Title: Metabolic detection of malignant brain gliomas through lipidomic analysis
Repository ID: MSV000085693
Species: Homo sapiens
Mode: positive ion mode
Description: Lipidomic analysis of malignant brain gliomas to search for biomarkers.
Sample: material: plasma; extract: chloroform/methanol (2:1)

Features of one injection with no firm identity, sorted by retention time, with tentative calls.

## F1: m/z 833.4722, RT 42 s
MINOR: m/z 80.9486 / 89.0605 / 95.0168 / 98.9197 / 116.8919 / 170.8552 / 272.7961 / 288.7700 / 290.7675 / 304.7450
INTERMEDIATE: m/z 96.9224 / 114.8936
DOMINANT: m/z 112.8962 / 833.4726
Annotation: Ion formula probably C36H74NaO19+. Another ion of the same compound would help confirm this. Some main peaks are unassigned, so the spectrum may be mixed.

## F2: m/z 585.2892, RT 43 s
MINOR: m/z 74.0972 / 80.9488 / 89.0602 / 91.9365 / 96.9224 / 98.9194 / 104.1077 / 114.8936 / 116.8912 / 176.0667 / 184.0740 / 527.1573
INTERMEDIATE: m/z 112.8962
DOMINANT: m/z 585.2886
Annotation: Small ions: 104.1077 C5H14NO+, 89.0602 C4H9O2+, 74.0972 C4H12N+. No formula scored well. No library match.

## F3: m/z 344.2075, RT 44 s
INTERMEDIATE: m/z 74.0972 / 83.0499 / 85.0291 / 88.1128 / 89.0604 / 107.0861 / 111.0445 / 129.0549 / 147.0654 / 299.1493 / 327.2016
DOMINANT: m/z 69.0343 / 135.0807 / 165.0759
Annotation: Fragments: 165.0759 C6H13O5+, 135.0807 C9H11O+, 69.0343 C4H5O+. Ion formula probably C17H30NO6+. Estimated probability 0.64.

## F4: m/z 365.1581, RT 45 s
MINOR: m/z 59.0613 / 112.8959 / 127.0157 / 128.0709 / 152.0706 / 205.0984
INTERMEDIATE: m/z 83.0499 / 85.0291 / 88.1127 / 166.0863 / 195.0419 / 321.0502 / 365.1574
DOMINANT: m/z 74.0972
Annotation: Small ions: 88.1127 C5H14N+, 85.0291 C4H5O2+, 74.0972 C4H12N+, 59.0613 C2H7N2+. No formula scored well. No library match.

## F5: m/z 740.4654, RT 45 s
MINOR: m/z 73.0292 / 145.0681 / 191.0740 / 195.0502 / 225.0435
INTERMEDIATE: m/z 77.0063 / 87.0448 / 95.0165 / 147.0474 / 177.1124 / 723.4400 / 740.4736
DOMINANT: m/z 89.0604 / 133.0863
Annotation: Losses from the precursor: NH3 to 723.4400. Assigned ions: 723.4400 C32H67O17+, 177.1124 C8H17O4+, 133.0863 C6H13O3+, 89.0604 C4H9O2+, 87.0448 C4H7O2+, 73.0292 C3H5O2+. Likely HO-PEG16-OH, OCCOCCOCCOCCOCCOCCOCCOCCOCCOCCOCCOCCOCCOCCOCCOCCO (C32H66O17, [M+NH4]+). Estimated probability 0.81.
Candidates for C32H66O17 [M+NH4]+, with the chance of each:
HO-PEG16-OH, OCCOCCOCCOCCOCCOCCOCCOCCOCCOCCOCCOCCOCCOCCOCCOCCO (0.81)
none of these (0.19)

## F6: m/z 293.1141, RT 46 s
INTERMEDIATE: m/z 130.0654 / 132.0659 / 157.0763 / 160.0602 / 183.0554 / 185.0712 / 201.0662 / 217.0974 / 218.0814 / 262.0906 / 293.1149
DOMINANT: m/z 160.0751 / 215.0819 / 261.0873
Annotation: Probably not a sample metabolite as such: calcium adduct ion, CaC11H22N2O3Na+. Estimated probability 0.67.

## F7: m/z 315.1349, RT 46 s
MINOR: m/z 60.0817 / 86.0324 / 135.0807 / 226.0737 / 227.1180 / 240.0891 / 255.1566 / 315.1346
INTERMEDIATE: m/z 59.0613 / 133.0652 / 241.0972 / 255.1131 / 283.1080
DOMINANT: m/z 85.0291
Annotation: C17H19N2O4+; most likely C17H18N2O4 as [M+H]+. No structure assigned. Estimated probability 0.76.

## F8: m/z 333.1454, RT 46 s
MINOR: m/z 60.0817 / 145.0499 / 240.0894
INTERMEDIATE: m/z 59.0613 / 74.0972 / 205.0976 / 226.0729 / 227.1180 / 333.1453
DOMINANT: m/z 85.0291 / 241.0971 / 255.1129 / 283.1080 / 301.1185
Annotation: Fragment formulas: 301.1185 C16H17N2O4+, 255.1129 C15H15N2O2+, 85.0291 C4H5O2+. C17H21N2O5+; most likely C17H20N2O5 as [M+H]+. No structure assigned. Estimated probability 0.88.

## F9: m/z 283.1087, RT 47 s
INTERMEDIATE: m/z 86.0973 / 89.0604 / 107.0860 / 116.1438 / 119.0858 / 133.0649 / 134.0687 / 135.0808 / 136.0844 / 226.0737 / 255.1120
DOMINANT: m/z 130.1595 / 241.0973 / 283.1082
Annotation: Small ions: 119.0858 C9H11+, 107.0860 C8H11+, 89.0604 C4H9O2+, 86.0973 C5H12N+. Often a marker: 89.0604 (polyethylene glycol unit); isomers are possible. No formula scored well. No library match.

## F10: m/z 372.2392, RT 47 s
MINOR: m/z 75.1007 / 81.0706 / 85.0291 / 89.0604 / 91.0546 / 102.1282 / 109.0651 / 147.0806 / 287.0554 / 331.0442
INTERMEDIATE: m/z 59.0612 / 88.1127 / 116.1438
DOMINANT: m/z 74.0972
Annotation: Small ions: 116.1438 C7H18N+, 102.1282 C6H16N+, 88.1127 C5H14N+, 74.0972 C4H12N+, 59.0612 C2H7N2+. Tentative formulas, best first: C19H34NO6+ (81% of fragment height); C20H30N5O2+ (86% of fragment height). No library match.

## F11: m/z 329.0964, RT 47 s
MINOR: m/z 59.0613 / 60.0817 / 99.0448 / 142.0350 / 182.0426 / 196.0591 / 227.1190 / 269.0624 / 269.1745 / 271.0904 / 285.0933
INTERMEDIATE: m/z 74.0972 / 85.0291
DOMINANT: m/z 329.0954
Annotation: Ion formula probably C11H18N2NaO8+. Another ion of the same compound would help confirm this. Estimated probability 0.54.

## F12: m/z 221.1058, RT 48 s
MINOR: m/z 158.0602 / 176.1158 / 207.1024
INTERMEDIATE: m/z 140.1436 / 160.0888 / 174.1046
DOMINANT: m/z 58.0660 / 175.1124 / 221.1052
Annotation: Small ions: 140.1436 C9H18N+, 58.0660 C3H8N+. No formula scored well. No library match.

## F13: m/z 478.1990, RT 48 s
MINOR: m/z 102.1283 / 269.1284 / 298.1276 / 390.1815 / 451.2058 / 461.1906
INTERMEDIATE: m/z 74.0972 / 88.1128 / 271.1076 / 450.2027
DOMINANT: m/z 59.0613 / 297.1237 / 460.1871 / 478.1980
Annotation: Small ions: 102.1283 C6H16N+, 88.1128 C5H14N+, 74.0972 C4H12N+, 59.0613 C2H7N2+. Tentative formulas, best first: C26H28N3O6+ (90% of fragment height). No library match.

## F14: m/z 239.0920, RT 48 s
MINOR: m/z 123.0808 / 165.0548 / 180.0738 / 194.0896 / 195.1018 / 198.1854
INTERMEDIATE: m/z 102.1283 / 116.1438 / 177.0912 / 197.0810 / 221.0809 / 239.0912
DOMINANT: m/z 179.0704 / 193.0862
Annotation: Peaks explained: 221.0809 C12H13O4+, 197.0810 C10H13O4+, 195.1018 C11H15O3+, 193.0862 C11H13O3+, 179.0704 C10H11O3+, 177.0912 C11H13O2+. Ion formula probably C12H15O5+. Estimated probability 0.70.

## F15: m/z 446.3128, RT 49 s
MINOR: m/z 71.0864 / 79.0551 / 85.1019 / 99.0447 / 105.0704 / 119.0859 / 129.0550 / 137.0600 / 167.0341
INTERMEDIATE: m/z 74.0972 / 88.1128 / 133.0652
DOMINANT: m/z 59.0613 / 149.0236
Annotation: Small ions: 119.0859 C9H11+, 105.0704 C8H9+, 88.1128 C5H14N+, 85.1019 C6H13+, 74.0972 C4H12N+, 71.0864 C5H11+, 59.0613 C2H7N2+. No formula scored well. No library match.

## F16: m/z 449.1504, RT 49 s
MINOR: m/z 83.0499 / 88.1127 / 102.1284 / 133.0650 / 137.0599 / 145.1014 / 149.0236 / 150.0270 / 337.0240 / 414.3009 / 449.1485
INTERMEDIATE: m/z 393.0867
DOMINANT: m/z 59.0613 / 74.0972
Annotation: Small ions: 102.1284 C6H16N+, 88.1127 C5H14N+, 74.0972 C4H12N+, 59.0613 C2H7N2+. No formula scored well. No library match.

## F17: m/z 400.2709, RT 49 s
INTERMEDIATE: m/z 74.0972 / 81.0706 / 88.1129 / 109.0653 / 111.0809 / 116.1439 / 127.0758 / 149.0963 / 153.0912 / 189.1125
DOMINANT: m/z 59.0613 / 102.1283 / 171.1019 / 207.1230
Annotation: Small ions: 116.1439 C7H18N+, 102.1283 C6H16N+, 88.1129 C5H14N+, 81.0706 C6H9+, 74.0972 C4H12N+, 59.0613 C2H7N2+. No formula scored well. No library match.

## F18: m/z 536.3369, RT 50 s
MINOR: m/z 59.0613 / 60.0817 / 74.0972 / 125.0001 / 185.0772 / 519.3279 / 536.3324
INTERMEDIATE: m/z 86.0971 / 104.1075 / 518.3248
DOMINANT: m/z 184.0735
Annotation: A weak lead: LPC 18:2;O, C26H50NO8P, [M+H]+. Estimated probability 0.94.

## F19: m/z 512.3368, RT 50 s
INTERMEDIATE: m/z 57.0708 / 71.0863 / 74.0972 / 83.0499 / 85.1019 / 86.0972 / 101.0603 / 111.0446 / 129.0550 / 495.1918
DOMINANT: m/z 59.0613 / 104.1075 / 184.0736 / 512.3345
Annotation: Ion formula probably C24H51NO8P+. A better scan would help confirm this. Estimated probability 0.81.

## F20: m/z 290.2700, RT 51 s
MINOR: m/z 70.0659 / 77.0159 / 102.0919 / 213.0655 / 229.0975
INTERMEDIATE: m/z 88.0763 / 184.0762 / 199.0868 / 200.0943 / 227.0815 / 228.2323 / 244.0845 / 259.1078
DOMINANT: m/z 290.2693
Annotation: Fragment formulas: 228.2323 C14H30NO+, 102.0919 C5H12NO+, 88.0763 C4H10NO+, 70.0659 C4H8N+. [M+H]+ of C16H35NO3; probably 2-[decyl-[2-(2-hydroxyethoxy)ethyl]amino]ethanol, CCCCCCCCCCN(CCO)CCOCCO or a near isomer.

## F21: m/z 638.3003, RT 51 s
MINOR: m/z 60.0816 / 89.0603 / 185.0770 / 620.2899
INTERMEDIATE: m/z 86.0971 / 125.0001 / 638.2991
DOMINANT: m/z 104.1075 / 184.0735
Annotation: Small ions: 104.1075 C5H14NO+, 86.0971 C5H12N+, 60.0816 C3H10N+. Often a marker: 104.1075 (choline); isomers are possible. No formula scored well. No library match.

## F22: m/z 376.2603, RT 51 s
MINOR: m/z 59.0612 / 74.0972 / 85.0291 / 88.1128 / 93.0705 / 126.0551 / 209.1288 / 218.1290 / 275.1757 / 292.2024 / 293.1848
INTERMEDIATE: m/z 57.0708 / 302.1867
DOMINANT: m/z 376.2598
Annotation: [M+H]+ of C21H33N3O3; best candidate, uncertain: CC(C)(C)C(=O)Nc1cc(NC(=O)C(C)(C)C)cc(NC(=O)C(C)(C)C)c1. Likely class: Benzene and substituted derivatives. Estimated probability 0.62.
Candidates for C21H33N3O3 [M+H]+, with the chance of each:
CC(C)(C)C(=O)Nc1cc(NC(=O)C(C)(C)C)cc(NC(=O)C(C)(C)C)c1 (0.62)
CC(C)(C)C(=O)Nc1cccc(NC(=O)C(C)(C)C)c1NC(=O)C(C)(C)C (0.04)
N-[3,5-bis(2-methylbutanoylamino)phenyl]-2-methylbutanamide, CCC(C)C(=O)Nc1cc(NC(=O)C(C)CC)cc(NC(=O)C(C)CC)c1 (0.04)
CC(C)CC(=O)Nc1cc(NC(=O)C(C)(C)C)cc(NC(=O)C(C)(C)C)c1 (0.03)
none of these (0.27)

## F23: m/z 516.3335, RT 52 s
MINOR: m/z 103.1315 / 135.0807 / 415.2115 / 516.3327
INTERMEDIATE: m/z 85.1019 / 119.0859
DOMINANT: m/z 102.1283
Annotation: Small ions: 119.0859 C9H11+, 102.1283 C6H16N+, 85.1019 C6H13+. Tentative formulas, best first: C30H46NO6+ (93% of fragment height). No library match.

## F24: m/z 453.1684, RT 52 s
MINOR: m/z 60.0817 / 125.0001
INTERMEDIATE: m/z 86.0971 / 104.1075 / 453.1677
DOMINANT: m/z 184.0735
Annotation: Small ions: 104.1075 C5H14NO+, 86.0971 C5H12N+. No formula scored well. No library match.

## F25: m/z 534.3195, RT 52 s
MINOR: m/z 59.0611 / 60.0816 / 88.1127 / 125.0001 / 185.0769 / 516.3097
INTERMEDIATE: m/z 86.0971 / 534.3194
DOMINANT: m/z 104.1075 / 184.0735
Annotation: Main product ions: 125.0001 C2H6O4P+, 104.1075 C5H14NO+, 88.1127 C5H14N+, 86.0971 C5H12N+, 60.0816 C3H10N+. Probably PC 18:2, C26H48NO8P, as [M+H]+. Estimated probability 0.88.

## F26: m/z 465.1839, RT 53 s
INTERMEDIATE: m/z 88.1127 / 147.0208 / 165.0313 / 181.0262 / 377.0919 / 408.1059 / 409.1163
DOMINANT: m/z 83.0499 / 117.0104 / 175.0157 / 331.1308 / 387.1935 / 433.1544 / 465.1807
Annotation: Small ions: 88.1127 C5H14N+. No formula scored well. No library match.

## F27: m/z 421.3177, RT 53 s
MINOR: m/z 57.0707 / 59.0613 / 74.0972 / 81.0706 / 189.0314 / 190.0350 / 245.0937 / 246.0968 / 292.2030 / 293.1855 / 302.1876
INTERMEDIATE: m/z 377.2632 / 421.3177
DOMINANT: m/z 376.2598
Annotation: Losses from the precursor: C2H7N to 376.2598. Small ions: 59.0613 C2H7N2+, 57.0707 C4H9+. Tentative formulas, best first: C23H41N4O3+ (81% of fragment height). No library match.

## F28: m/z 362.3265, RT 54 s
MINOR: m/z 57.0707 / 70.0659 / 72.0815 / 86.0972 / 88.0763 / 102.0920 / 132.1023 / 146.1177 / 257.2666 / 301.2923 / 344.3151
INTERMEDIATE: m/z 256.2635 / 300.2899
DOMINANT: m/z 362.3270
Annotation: Assigned ions: 300.2899 C18H38NO2+, 256.2635 C16H34NO+, 132.1023 C6H14NO2+, 102.0920 C5H12NO+, 88.0763 C4H10NO+, 70.0659 C4H8N+. Tentatively CCCCCCCCCCCCN(CCOCCO)CCOCCO or a related isomer (C20H43NO4, [M+H]+). Likely class: Organonitrogen compounds. Estimated probability 0.56.
Candidates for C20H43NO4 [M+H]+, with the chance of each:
CCCCCCCCCCCCN(CCOCCO)CCOCCO (0.56)
none of these (0.44)

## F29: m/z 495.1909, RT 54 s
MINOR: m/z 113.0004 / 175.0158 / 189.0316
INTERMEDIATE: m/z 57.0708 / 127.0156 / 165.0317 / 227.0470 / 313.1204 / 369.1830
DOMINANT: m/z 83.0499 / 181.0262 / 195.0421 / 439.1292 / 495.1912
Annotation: Losses from the precursor: C4H8 to 439.1292. Small ions: 57.0708 C4H9+. Tentative formulas, best first: C21H37O9P2+ (98% of fragment height). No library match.
